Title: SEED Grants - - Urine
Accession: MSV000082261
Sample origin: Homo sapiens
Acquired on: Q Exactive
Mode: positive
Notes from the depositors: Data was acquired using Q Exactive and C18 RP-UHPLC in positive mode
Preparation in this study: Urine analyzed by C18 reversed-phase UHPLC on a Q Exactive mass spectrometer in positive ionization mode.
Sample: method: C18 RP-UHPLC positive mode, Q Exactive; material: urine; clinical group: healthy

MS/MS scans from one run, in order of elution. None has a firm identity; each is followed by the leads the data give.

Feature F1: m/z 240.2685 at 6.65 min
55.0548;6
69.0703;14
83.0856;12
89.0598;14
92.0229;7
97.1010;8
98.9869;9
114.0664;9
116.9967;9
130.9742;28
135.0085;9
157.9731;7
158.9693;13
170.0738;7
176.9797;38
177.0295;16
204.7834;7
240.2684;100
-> Ion formula probably C16H34N+.

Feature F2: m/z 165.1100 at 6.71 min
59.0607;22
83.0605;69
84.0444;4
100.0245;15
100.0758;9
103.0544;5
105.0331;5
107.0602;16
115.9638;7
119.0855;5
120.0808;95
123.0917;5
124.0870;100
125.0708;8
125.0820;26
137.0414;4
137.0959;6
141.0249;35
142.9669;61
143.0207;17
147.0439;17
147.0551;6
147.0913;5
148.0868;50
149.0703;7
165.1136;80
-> Possibly a dimer of the ion at 83.0605. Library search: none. No formula scored well. Small ions: 83.0605 C4H7N2+, 59.0607 C2H7N2+.

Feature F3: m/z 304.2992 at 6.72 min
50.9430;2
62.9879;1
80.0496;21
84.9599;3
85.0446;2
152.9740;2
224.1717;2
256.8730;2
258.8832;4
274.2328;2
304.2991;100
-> Ion formula C21H38N+; adduct and structure open. A better scan would help confirm this.
Peak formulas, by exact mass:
  80.0496 = C5H6N+
  304.2991 = C21H38N+ precursor

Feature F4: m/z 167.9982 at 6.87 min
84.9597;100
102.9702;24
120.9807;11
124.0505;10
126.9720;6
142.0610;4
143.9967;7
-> Reads as inorganic or metal-containing ion.

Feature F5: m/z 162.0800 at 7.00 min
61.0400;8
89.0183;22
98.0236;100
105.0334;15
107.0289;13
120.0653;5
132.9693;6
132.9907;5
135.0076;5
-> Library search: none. No formula scored well.

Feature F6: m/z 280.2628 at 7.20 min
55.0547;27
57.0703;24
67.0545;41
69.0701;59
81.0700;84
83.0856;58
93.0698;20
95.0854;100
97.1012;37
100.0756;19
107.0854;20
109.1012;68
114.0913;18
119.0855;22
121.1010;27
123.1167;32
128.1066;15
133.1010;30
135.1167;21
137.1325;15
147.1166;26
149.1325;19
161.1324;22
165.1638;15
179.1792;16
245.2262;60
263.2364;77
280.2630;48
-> Tentatively the lipid FA 18:2 amide (C18H33NO, [M+H]+).
Peak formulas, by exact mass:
  55.0547 = C4H7+
  57.0703 = C4H9+
  67.0545 = C5H7+
  69.0701 = C5H9+
  81.0700 = C6H9+
  83.0856 = C6H11+
  93.0698 = C7H9+
  95.0854 = C7H11+
  97.1012 = C7H13+
  100.0756 = C5H10NO+
  107.0854 = C8H11+
  109.1012 = C8H13+
  114.0913 = C6H12NO+
  119.0855 = C9H11+
  121.1010 = C9H13+
  123.1167 = C9H15+
  128.1066 = C7H14NO+
  133.1010 = C10H13+
  135.1167 = C10H15+
  137.1325 = C10H17+
  147.1166 = C11H15+
  149.1325 = C11H17+
  165.1638 = C12H21+
  179.1792 = C13H23+
  245.2262 = C18H29+ (H2O + NH3 lost)
  263.2364 = C18H31O+ (NH3 lost)
  280.2630 = C18H34NO+ precursor

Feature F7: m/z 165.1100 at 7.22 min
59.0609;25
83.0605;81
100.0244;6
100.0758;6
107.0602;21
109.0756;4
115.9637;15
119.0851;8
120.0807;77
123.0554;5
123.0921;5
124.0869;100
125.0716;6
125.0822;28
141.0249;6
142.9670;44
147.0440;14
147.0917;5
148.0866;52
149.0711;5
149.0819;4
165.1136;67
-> Possibly a dimer of the ion at 83.0605. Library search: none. No formula scored well. Small ions: 83.0605 C4H7N2+, 59.0609 C2H7N2+.

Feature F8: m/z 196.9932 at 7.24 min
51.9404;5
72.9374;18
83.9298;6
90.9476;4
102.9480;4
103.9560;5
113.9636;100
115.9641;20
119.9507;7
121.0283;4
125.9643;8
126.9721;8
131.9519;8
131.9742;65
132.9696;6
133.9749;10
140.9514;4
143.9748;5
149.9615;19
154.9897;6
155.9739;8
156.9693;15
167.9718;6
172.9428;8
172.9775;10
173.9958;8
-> Reads as inorganic or metal-containing ion.

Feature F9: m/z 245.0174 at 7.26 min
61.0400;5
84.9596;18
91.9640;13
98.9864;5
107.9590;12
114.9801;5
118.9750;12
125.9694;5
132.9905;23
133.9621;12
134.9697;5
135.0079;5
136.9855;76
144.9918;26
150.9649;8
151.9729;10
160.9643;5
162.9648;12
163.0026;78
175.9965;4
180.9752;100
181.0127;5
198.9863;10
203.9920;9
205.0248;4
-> Reads as inorganic or metal-containing ion.

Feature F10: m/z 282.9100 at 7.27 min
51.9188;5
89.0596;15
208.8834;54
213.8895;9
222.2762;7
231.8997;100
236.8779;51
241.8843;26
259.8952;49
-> Reads as inorganic or metal-containing ion.

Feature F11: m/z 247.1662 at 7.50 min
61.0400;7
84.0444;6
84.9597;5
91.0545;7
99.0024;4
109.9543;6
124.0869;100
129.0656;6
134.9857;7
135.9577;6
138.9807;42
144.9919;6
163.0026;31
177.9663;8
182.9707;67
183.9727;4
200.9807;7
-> Ion formula probably C12H19N6+. This ion alone may not settle the call. Some main peaks are unassigned, so the spectrum may be mixed.

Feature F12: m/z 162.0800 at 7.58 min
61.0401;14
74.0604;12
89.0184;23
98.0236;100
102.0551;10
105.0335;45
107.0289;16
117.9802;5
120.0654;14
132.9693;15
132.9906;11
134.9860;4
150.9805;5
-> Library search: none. No formula scored well.

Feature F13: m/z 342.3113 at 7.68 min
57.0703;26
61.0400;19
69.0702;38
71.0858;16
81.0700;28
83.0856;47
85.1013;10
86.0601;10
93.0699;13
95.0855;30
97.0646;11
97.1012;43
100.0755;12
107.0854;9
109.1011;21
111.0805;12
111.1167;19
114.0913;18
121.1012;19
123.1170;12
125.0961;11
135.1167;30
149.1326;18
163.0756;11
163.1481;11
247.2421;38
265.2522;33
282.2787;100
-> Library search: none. Ranked ion formulas (unconfirmed): C19H40N3O2+ (score 0.57, explains 100%). The first would be C19H39N3O2 as [M+H]+. If C19H40N3O2+: fragments: 282.2787 C18H36NO+, 265.2522 C18H33O+, 247.2421 C18H31+, 163.1481 C12H19+, 163.0756 C10H11O2+, 149.1326 C11H17+, 135.1167 C10H15+, 125.0961 C8H13O+, 123.1170 C9H15+, 121.1012 C9H13+, 114.0913 C6H12NO+, 111.1167 C8H15+, 111.0805 C7H11O+, 109.1011 C8H13+, 107.0854 C8H11+, 100.0755 C5H10NO+, 97.1012 C7H13+, 97.0646 C6H9O+, 95.0855 C7H11+, 93.0699 C7H9+, 86.0601 C4H8NO+, 85.1013 C6H13+, 83.0856 C6H11+, 81.0700 C6H9+, 71.0858 C5H11+, 69.0702 C5H9+, 57.0703 C4H9+.

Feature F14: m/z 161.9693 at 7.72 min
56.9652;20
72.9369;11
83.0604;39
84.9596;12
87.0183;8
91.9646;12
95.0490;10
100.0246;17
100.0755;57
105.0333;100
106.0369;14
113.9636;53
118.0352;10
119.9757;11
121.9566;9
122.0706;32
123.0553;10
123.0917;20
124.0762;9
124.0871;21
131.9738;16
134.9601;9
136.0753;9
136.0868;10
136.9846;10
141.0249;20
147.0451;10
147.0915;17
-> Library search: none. No formula scored well.

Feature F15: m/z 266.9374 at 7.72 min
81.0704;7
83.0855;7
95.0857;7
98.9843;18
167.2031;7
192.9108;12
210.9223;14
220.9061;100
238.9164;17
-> Reads as inorganic or metal-containing ion.

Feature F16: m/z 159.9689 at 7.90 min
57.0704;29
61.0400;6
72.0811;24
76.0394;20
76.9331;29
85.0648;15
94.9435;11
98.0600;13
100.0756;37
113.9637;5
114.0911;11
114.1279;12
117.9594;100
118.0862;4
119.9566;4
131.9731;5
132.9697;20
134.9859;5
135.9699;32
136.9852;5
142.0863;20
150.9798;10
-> Reads as inorganic or metal-containing ion. A better scan would help confirm this.

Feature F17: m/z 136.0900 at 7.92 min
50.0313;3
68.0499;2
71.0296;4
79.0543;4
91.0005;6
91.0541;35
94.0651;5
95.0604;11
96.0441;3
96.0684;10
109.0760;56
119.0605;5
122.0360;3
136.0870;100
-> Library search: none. No formula scored well. Small ions: 91.0541 C7H7+, 79.0543 C6H7+. Commonly read as 91.0541 (benzyl or tropylium), though other structures fit.

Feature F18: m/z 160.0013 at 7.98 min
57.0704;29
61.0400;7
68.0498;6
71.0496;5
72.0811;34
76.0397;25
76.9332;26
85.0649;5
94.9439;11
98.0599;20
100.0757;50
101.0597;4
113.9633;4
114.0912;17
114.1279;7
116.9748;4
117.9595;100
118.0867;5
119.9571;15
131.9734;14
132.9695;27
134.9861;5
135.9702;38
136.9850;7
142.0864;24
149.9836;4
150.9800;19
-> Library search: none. No formula scored well. Small ions: 76.0397 C2H6NO2+.

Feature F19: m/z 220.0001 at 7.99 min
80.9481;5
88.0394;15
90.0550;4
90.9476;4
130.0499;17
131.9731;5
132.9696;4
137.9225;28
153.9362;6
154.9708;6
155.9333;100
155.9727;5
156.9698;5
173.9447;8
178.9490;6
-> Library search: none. No formula scored well. Small ions: 88.0394 C3H6NO2+.
